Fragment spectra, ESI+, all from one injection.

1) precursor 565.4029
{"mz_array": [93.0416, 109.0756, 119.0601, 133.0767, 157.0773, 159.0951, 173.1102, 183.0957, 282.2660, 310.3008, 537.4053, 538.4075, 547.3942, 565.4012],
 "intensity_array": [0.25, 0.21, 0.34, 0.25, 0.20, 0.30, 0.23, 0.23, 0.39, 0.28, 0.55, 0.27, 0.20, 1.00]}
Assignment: By mass alone: 119.0601 C7H7N2+, 109.0756 C6H9N2+. RT = 516 s

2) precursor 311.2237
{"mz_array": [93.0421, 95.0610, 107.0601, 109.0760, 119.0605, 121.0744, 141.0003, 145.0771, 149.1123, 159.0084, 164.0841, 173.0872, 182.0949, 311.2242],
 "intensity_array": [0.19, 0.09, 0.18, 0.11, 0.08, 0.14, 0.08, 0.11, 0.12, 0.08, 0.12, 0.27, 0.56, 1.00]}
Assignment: By mass alone: 119.0605 C7H7N2+, 109.0760 C6H9N2+, 107.0601 C6H7N2+. RT = 458 s

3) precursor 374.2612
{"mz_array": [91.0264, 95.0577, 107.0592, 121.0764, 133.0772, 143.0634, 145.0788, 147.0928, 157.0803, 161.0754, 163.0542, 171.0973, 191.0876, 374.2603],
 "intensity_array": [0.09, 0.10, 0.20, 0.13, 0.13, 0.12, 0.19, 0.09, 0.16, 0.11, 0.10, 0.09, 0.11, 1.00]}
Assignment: Unknown. RT = 142 s

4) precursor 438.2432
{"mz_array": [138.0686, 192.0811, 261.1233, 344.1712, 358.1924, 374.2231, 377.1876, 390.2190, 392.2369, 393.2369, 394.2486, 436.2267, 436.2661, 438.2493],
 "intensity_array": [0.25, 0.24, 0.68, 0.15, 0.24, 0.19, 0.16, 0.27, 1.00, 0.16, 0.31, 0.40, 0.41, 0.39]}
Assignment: Neutral losses: CH2O2 to 392.2369. RT = 23 s

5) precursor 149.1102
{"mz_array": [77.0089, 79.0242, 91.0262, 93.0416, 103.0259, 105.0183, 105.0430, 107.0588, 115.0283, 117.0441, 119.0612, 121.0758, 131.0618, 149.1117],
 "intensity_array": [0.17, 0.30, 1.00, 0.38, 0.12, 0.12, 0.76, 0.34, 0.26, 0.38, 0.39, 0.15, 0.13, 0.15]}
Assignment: No confident match or formula. RT = 413 s

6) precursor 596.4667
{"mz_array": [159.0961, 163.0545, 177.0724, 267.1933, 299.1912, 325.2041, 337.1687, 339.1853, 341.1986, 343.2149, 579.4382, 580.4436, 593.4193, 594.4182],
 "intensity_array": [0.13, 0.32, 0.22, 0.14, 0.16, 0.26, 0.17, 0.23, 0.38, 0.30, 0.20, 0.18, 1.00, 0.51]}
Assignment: Neutral losses: NH3 to 579.4382. RT = 582 s

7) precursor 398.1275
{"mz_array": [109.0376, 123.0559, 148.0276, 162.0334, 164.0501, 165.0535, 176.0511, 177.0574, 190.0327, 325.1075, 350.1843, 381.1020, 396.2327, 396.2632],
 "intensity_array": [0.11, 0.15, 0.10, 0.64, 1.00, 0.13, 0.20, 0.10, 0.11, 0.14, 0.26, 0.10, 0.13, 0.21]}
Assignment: No annotation. RT = 19 s

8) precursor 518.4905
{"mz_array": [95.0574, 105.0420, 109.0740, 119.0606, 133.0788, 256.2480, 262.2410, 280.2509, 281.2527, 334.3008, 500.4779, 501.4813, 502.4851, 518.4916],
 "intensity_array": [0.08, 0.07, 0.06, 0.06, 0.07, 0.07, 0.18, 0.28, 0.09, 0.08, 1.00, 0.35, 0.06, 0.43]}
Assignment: Neutral losses: H2O to 500.4779. By mass alone: 119.0606 C7H7N2+. RT = 539 s

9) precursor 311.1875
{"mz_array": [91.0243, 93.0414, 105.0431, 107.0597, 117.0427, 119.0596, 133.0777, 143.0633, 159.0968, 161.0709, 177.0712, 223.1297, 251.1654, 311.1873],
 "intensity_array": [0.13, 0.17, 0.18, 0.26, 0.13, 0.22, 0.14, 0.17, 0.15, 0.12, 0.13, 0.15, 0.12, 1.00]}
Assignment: Neutral losses: C2H4O2 to 251.1654. RT = 297 s

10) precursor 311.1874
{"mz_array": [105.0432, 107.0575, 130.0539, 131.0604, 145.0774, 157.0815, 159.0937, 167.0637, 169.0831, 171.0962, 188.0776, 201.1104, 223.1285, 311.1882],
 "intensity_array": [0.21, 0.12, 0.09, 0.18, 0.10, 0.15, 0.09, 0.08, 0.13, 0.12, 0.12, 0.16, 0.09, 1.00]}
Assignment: No confident match or formula. RT = 320 s

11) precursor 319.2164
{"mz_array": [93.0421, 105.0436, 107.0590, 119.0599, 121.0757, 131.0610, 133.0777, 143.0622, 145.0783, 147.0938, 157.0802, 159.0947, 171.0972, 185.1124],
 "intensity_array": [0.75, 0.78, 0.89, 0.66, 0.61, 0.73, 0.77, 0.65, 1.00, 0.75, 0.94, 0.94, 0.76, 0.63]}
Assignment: By mass alone: 119.0599 C7H7N2+. RT = 46 s

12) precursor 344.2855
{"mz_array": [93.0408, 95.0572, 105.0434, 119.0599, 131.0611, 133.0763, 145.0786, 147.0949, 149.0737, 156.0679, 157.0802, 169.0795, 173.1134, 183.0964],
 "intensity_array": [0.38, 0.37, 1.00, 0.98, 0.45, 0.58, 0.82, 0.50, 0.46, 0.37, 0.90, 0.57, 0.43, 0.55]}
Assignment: By mass alone: 119.0599 C7H7N2+. RT = 173 s

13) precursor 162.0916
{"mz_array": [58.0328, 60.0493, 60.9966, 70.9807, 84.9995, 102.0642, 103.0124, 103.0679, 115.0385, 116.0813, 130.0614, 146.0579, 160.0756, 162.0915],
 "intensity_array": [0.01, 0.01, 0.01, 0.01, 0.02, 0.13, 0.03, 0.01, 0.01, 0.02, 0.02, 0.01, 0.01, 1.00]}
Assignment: No annotation. RT = 14 s

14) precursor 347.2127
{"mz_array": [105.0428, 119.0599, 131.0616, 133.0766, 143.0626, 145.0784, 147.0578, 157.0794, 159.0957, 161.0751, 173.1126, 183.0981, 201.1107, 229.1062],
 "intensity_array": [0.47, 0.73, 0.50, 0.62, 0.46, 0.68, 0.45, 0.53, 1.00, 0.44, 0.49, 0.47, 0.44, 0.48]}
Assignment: By mass alone: 119.0599 C7H7N2+. RT = 235 s

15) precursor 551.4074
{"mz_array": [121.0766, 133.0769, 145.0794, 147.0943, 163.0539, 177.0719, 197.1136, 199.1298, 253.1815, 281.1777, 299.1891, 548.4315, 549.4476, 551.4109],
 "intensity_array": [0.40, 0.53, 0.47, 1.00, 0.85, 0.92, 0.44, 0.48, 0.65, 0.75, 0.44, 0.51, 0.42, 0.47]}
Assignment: No annotation. RT = 582 s

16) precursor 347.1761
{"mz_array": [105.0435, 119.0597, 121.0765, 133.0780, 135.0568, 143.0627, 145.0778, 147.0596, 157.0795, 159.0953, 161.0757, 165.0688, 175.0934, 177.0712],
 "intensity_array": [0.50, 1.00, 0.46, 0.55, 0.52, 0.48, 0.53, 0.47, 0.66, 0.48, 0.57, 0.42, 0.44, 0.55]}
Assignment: Unassigned. RT = 56 s

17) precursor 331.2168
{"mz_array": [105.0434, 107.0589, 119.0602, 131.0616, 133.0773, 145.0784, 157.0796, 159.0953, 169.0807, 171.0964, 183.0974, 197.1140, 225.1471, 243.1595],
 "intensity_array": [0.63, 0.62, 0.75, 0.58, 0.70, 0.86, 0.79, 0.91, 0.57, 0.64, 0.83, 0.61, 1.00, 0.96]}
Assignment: By mass alone: 119.0602 C7H7N2+. RT = 305 s

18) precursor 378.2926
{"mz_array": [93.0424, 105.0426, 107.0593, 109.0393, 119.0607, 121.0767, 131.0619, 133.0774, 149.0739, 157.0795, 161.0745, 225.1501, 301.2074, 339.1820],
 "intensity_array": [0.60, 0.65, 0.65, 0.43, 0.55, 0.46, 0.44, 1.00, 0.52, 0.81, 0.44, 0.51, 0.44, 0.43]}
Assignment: By mass alone: 119.0607 C7H7N2+, 109.0393 C5H5N2O+. RT = 81 s

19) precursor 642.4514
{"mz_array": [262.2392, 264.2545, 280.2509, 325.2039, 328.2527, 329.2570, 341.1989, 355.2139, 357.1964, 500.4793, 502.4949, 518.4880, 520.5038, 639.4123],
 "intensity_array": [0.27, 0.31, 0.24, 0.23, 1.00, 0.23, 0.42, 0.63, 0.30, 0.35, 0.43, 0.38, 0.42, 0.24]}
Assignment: Not annotated. RT = 518 s

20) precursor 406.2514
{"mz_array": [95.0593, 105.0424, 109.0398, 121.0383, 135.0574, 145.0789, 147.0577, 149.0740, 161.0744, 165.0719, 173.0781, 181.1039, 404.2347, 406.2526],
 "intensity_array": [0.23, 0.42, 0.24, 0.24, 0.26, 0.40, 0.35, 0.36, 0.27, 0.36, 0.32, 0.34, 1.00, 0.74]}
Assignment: By mass alone: 109.0398 C5H5N2O+. RT = 29 s

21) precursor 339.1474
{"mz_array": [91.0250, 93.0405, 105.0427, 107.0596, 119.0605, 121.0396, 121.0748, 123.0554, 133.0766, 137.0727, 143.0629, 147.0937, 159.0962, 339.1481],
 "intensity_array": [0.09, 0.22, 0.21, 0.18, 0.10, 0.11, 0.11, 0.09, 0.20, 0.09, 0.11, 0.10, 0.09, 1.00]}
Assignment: By mass alone: 123.0554 C6H7N2O+, 119.0605 C7H7N2+. RT = 218 s

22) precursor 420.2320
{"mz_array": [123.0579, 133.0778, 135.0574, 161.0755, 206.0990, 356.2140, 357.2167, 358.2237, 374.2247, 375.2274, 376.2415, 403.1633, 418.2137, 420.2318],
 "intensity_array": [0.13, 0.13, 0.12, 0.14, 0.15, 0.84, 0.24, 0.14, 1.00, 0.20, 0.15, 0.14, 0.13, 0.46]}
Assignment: Neutral losses: CO2 to 376.2415, CH2O2 to 374.2247, CH2O2 + H2O to 356.2140. RT = 22 s

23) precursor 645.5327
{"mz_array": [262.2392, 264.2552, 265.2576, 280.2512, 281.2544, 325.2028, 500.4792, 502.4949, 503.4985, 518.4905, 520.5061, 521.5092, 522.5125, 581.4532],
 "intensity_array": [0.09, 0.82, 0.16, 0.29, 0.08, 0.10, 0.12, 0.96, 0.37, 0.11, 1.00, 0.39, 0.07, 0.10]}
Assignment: Formula candidates: C38H69N4O4+ (score 0.23, explains 64%). RT = 593 s

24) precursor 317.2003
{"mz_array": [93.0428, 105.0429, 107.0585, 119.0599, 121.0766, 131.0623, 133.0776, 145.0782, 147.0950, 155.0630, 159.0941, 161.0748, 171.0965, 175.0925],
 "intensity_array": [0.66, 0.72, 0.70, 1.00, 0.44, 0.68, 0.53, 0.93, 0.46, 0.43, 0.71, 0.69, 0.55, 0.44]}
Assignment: By mass alone: 119.0599 C7H7N2+. RT = 521 s

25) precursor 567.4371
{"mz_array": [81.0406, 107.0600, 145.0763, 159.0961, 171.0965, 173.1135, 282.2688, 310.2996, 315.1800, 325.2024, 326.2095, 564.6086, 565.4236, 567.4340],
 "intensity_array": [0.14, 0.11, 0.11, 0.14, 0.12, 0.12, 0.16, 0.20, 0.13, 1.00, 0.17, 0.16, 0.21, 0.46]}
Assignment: By mass alone: 107.0600 C6H7N2+. RT = 590 s

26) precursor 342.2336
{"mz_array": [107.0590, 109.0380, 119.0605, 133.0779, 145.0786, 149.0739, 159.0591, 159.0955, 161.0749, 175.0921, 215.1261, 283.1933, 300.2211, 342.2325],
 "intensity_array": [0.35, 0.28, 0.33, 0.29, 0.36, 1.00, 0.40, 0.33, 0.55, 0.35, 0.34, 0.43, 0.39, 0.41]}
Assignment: By mass alone: 119.0605 C7H7N2+. RT = 409 s

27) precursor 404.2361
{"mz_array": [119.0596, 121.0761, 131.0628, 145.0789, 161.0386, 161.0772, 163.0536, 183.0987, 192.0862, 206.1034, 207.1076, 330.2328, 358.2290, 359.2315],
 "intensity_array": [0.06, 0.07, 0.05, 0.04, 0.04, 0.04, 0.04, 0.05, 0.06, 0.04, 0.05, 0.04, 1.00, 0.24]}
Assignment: Neutral losses: CH2O2 to 358.2290. RT = 66 s

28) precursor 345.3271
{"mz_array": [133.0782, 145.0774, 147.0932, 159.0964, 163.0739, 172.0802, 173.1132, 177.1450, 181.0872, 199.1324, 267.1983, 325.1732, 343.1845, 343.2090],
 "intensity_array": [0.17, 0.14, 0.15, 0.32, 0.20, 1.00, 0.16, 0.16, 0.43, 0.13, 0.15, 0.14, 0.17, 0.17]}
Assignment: Unknown. RT = 451 s

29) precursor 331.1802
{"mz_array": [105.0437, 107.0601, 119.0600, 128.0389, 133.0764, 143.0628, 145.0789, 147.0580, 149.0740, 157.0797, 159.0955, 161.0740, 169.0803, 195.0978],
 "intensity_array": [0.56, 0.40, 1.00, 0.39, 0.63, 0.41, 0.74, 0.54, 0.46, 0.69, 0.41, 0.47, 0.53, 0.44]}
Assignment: By mass alone: 119.0600 C7H7N2+, 107.0601 C6H7N2+. RT = 42 s

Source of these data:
Organism: Sarcophyton glaucum
Mass spectrometer: maXis
Method: C18 reverse phase, ESI positive, maXis
Extract: dichloromethane-methanol (1:1)
Material: soft coral crude extract
Setting: Turtle Cove
Latitude and longitude as deposited: 7.08 N, 134.26 E
Strain: S. glaucum clade D
Study: Sarcophyton coral samples from Palau
